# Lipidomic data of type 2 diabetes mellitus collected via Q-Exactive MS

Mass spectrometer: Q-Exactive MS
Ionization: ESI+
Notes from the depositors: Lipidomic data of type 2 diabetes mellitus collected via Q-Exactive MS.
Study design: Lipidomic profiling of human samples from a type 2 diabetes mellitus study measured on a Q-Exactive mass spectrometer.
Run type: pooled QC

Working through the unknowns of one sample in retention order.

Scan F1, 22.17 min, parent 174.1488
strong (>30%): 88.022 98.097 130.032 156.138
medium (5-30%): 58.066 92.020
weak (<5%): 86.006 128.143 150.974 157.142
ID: The ion is C9H20NO2+.
Assigned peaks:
156.138 C9H18NO+ (loss of H2O)
98.097 C6H12N+ (loss of C3H8O2)
58.066 C3H8N+
Structure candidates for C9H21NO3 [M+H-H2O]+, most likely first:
Triisopropanolamine, CC(O)CN(CC(C)O)CC(C)O (30%)
other (70%)

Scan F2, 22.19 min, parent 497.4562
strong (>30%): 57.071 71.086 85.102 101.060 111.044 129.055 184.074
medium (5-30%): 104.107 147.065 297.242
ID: By mass alone: 129.055 C6H9O3+, 111.044 C6H7O2+, 104.107 C5H14NO+, 101.060 C5H9O2+, 85.102 C6H13+, 71.086 C5H11+.

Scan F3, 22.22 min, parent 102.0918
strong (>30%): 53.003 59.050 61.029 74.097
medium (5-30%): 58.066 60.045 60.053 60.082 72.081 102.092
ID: Best ion formula, uncertain: C5H12NO+.
Assigned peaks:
102.092 C5H12NO+ (precursor)
74.097 C4H12N+ (loss of CO)
72.081 C4H10N+ (loss of CH2O)
60.082 C3H10N+ (loss of C2H2O)
60.045 C2H6NO+ (loss of C3H6)
59.050 C3H7O+ (loss of C2H5N)
58.066 C3H8N+ (loss of C2H4O)

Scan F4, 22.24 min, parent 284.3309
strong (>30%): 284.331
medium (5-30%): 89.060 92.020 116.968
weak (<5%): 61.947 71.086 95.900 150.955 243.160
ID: Best ion formula, uncertain: C19H42N+. This scan alone may not settle the call.

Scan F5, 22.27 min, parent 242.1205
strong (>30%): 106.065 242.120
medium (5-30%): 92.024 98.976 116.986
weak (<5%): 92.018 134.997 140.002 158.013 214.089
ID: By mass alone: 106.065 C7H8N+.

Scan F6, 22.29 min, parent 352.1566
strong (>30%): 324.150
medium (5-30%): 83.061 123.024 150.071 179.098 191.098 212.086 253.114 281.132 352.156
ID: By mass alone: 83.061 C4H7N2+.

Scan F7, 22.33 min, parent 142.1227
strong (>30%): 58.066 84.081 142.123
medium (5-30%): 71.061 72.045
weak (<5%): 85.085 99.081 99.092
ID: Likely formula C8H15NO ([M+H]+, ion C8H16NO+).
Assigned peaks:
142.123 C8H16NO+ (precursor)
84.081 C5H10N+ (loss of C3H6O)
72.045 C3H6NO+ (loss of C5H10)
58.066 C3H8N+ (loss of C5H8O)

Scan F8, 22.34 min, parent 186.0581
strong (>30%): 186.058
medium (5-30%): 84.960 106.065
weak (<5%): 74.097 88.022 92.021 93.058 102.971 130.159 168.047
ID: Best ion formula, uncertain: C8H12NO2S+. May be an in-source fragment.
Assigned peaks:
186.058 C8H12NO2S+ (precursor)
168.047 C8H10NOS+ (loss of H2O)
106.065 C7H8N+ (loss of CH4O2S)
93.058 C6H7N+•
88.022 C3H6NS+ (loss of C5H6O2)

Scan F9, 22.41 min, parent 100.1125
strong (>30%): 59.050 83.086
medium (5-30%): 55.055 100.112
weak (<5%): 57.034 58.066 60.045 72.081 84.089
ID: The ion is C6H14N+.
Assigned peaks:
100.112 C6H14N+ (precursor)
83.086 C6H11+ (loss of NH3)
55.055 C4H7+ (loss of C2H7N)

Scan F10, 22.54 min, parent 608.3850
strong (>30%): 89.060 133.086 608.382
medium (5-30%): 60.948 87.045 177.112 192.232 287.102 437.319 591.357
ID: [M+NH4]+ of C26H54O14; best candidate, uncertain: HO-PEG13-OH, OCCOCCOCCOCCOCCOCCOCCOCCOCCOCCOCCOCCOCCO. Class: Organooxygen compounds.
Assigned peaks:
608.382 C26H58NO14+ (precursor)
177.112 C8H17O4+
133.086 C6H13O3+
89.060 C4H9O2+
87.045 C4H7O2+
Structure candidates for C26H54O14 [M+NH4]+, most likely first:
HO-PEG13-OH, OCCOCCOCCOCCOCCOCCOCCOCCOCCOCCOCCOCCOCCO (68%)
other (32%)

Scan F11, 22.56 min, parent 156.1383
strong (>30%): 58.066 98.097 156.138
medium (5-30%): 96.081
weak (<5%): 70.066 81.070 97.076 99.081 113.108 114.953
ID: [M+H]+ of C9H17NO; best candidate, uncertain: Triacetonamine, CC1(C)CC(=O)CC(C)(C)N1.
Assigned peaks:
156.138 C9H18NO+ (precursor)
98.097 C6H12N+ (loss of C3H6O)
96.081 C6H10N+ (loss of C3H8O)
58.066 C3H8N+ (loss of C6H10O)
Structure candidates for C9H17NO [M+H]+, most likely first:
Triacetonamine, CC1(C)CC(=O)CC(C)(C)N1 (66%)
other (34%)

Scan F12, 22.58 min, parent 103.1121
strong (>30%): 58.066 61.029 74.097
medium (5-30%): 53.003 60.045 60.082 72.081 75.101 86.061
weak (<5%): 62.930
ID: By mass alone: 74.097 C4H12N+, 72.081 C4H10N+.

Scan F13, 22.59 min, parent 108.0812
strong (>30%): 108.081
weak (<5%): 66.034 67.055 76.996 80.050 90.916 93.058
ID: The ion is C7H10N+.
Assigned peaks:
108.081 C7H10N+ (precursor)
93.058 C6H7N+•
80.050 C5H6N+ (loss of C2H4)
67.055 C5H7+ (loss of C2H3N)
66.034 C4H4N+ (loss of C3H6)

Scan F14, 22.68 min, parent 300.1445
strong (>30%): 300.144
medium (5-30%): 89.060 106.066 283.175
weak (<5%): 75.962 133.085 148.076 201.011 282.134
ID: Formula candidates: C14H22NO6+, score 0.87. Top candidate: [M+H]+ of C14H21NO6. Assuming C14H22NO6+: fragments: 282.134 C14H20NO5+, 148.076 C9H10NO+, 133.085 C6H13O3+, 106.066 C7H8N+, 89.060 C4H9O2+.

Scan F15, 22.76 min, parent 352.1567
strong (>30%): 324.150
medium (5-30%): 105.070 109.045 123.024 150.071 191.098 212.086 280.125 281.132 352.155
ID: By mass alone: 105.070 C8H9+.

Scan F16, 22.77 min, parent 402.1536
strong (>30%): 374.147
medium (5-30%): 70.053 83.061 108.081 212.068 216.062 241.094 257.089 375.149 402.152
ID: By mass alone: 108.081 C7H10N+, 83.061 C4H7N2+.

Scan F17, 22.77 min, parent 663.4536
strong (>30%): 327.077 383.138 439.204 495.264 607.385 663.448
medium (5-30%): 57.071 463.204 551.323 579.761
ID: Best ion formula, uncertain: C42H64O4P+. The call may need more than this one scan.

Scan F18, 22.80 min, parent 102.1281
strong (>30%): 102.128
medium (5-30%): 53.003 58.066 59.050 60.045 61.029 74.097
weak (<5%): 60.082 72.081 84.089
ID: Best ion formula, uncertain: C6H16N+.

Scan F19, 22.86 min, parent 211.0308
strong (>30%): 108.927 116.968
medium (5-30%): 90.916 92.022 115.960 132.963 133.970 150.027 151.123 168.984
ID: Likely inorganic or metal-containing ion.

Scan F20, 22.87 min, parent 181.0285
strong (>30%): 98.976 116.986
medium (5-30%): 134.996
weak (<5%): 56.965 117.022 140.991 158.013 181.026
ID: Likely inorganic or metal-containing ion.

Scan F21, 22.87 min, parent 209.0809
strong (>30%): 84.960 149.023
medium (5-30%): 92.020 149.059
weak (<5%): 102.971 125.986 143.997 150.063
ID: Best ion formula, uncertain: C11H13O4+. The call may need more than this one scan.
Assigned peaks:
149.023 C8H5O3+ (loss of C3H8O)
Structure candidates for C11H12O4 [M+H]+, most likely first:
2-propoxycarbonylbenzoic acid, CCCOC(=O)c1ccccc1C(=O)O (15%)
other (85%)

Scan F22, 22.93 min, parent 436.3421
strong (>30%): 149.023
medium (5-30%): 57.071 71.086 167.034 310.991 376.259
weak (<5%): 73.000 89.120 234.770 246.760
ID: Likely formula C26H42O4 ([M+NH4]+, ion C26H46NO4+). Class: Benzene and substituted derivatives.
Assigned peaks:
167.034 C8H7O4+
149.023 C8H5O3+
71.086 C5H11+
57.071 C4H9+
Structure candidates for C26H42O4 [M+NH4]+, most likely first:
Dinonyl phthalate, CCCCCCCCCOC(=O)c1ccccc1C(=O)OCCCCCCCCC (11%)
Octyl decyl phthalate, CCCCCCCCCCOC(=O)c1ccccc1C(=O)OCCCCCCCC (5%)
1-O-heptyl 2-O-undecyl benzene-1,2-dicarboxylate, CCCCCCCCCCCOC(=O)c1ccccc1C(=O)OCCCCCCC (4%)
bis(2-ethylheptyl) benzene-1,2-dicarboxylate, CCCCCC(CC)COC(=O)c1ccccc1C(=O)OCC(CC)CCCCC (3%)
other (77%)

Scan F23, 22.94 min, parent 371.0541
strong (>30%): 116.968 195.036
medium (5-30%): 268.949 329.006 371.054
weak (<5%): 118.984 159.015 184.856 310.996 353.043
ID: Likely metal adduct ion.

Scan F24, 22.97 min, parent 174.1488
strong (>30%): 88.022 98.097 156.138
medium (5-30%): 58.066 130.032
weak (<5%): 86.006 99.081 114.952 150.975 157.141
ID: The ion is C9H20NO2+.
Assigned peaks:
156.138 C9H18NO+ (loss of H2O)
98.097 C6H12N+ (loss of C3H8O2)
58.066 C3H8N+
Structure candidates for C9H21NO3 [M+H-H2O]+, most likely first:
Triisopropanolamine, CC(O)CN(CC(C)O)CC(C)O (30%)
other (70%)

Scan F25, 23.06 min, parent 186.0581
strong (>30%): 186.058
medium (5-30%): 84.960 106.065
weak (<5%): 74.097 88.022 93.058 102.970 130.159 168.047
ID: Best ion formula, uncertain: C8H12NO2S+.
Assigned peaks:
186.058 C8H12NO2S+ (precursor)
168.047 C8H10NOS+ (loss of H2O)
106.065 C7H8N+ (loss of CH4O2S)
93.058 C6H7N+•
88.022 C3H6NS+ (loss of C5H6O2)

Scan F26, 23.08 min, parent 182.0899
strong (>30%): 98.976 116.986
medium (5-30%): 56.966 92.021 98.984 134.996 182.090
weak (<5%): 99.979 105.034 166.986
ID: Best ion formula, uncertain: C6H13N3NaO2+. This ion alone may not settle the call. Much of the strong signal is not assigned to this ion.

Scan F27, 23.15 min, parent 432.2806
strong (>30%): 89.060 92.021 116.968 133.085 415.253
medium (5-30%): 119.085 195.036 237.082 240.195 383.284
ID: Best ion formula, uncertain: C18H42NO10+. The call may need more than this one scan.
Assigned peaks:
133.085 C6H13O3+
119.085 C9H11+
89.060 C4H9O2+
Structure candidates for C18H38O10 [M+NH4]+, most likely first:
Nonaethylene glycol, OCCOCCOCCOCCOCCOCCOCCOCCOCCO (48%)
other (52%)

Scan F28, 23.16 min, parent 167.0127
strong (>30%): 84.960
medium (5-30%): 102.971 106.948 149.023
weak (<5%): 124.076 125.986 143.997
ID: Likely inorganic or metal-containing ion.

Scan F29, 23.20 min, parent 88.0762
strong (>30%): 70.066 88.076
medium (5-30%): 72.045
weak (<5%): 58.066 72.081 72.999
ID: Likely formula C4H9NO ([M+H]+, ion C4H10NO+).
Assigned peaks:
88.076 C4H10NO+ (precursor)
72.045 C3H6NO+ (loss of CH4)
70.066 C4H8N+ (loss of H2O)

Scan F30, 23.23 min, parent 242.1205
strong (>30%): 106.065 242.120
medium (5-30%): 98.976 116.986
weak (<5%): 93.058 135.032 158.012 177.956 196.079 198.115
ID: Precursor loses C2H6O to 196.079. By mass alone: 106.065 C7H8N+.

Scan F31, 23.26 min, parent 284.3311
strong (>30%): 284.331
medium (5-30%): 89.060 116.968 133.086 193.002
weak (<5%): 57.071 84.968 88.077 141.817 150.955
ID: Best ion formula, uncertain: C19H42N+. The call may need more than this one scan.

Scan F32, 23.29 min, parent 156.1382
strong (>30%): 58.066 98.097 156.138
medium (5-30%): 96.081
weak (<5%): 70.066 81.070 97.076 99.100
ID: [M+H]+ of C9H17NO; best candidate, uncertain: Triacetonamine, CC1(C)CC(=O)CC(C)(C)N1.
Assigned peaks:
156.138 C9H18NO+ (precursor)
98.097 C6H12N+ (loss of C3H6O)
96.081 C6H10N+ (loss of C3H8O)
81.070 C6H9+ (loss of C3H9NO)
70.066 C4H8N+ (loss of C5H10O)
58.066 C3H8N+ (loss of C6H10O)
Structure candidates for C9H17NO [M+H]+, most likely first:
Triacetonamine, CC1(C)CC(=O)CC(C)(C)N1 (66%)
other (34%)

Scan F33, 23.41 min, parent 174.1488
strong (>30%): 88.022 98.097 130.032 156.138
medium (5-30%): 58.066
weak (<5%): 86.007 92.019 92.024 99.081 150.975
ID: The ion is C9H20NO2+.
Assigned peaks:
156.138 C9H18NO+ (loss of H2O)
98.097 C6H12N+ (loss of C3H8O2)
58.066 C3H8N+
Structure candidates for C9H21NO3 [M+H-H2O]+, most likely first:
Triisopropanolamine, CC(O)CN(CC(C)O)CC(C)O (30%)
other (70%)

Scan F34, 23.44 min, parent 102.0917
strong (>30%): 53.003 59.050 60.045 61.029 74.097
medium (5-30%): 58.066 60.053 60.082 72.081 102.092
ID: Best ion formula, uncertain: C5H12NO+. May be an in-source fragment.
Assigned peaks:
102.092 C5H12NO+ (precursor)
74.097 C4H12N+ (loss of CO)
72.081 C4H10N+ (loss of CH2O)
60.082 C3H10N+ (loss of C2H2O)
60.045 C2H6NO+ (loss of C3H6)
59.050 C3H7O+ (loss of C2H5N)
58.066 C3H8N+ (loss of C2H4O)
